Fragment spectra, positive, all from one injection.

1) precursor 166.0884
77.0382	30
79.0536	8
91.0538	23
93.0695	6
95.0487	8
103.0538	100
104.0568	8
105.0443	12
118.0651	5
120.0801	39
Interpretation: Mass differences fit CH2O2 to 120.0801, C2H5NO2 to 91.0538. Tentatively Phenylalanine, NC(Cc1ccccc1)C(=O)O (C9H11NO2, [M+H]+). It comes off at 31 s.
Structure candidates for C9H11NO2 [M+H]+, most likely first: Phenylalanine, NC(Cc1ccccc1)C(=O)O, p=0.67 | none of these, p=0.33

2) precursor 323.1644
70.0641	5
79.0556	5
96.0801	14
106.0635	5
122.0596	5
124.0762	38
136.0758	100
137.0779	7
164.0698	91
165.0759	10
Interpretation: Ion formula probably C16H23N2O5+. This scan alone may not settle the call. It comes off at 190 s.

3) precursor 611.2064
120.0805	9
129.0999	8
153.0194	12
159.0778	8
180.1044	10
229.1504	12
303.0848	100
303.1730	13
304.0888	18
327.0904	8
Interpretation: [M+H]+ of C28H34O15; a weak lead is Hesperidin, COc1ccc(C2CC(=O)c3c(O)cc(OC4OC(COC5OC(C)C(O)C(O)C5O)C(O)C(O)C4O)cc3O2)cc1O or something close to it. Another ion of the same compound would help confirm this. It comes off at 215 s.

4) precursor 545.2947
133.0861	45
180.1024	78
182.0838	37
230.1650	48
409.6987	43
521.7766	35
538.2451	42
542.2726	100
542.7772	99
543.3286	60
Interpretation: Ion formula probably C38H38N2Na+. Another ion of the same compound would help confirm this. It comes off at 223 s.

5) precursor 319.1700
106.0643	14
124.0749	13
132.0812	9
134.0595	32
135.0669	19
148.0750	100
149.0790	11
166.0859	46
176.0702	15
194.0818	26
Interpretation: Likely formula C17H22N2O4 ([M+H]+, ion C17H23N2O4+). It comes off at 228 s.

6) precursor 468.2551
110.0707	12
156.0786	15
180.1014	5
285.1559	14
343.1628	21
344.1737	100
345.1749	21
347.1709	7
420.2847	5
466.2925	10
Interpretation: Ion formula probably C26H34N3O5+. This spectrum alone may not be enough to confirm it. It comes off at 231 s.

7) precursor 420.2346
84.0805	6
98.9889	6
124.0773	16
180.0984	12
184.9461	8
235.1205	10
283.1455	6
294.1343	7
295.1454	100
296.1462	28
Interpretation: Ion formula probably C25H30N3O3+. This scan alone may not settle the call. It comes off at 245 s.

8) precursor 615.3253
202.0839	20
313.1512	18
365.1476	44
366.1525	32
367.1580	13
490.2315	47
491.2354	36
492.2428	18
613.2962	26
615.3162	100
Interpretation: Tentatively Urobilinogen, CCC1=C(C)C(Cc2[nH]c(Cc3[nH]c(CC4NC(=O)C(C)=C4CC)c(C)c3CCC(=O)O)c(CCC(=O)O)c2C)NC1=O (C33H44N4O6, [M+Na]+). It comes off at 247 s.
Structure candidates for C33H44N4O6 [M+Na]+, most likely first: Urobilinogen, CCC1=C(C)C(Cc2[nH]c(Cc3[nH]c(CC4NC(=O)C(C)=C4CC)c(C)c3CCC(=O)O)c(CCC(=O)O)c2C)NC1=O, p=0.60 | CCC1=C(C)C(Cc2[nH]c(Cc3[nH]c(CC4NC(=O)C(CC)=C4C)c(C)c3CCC(=O)O)c(CCC(=O)O)c2C)NC1=O, p=0.05 | none of these, p=0.35

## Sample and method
Organism or sample type: Homo sapiens
MS platform: maXis
Preparation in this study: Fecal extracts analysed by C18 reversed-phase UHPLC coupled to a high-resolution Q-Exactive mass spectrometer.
Material: feces
Clinical group: healthy
Dataset: IBD Severity Part 2 Human Samples
MassIVE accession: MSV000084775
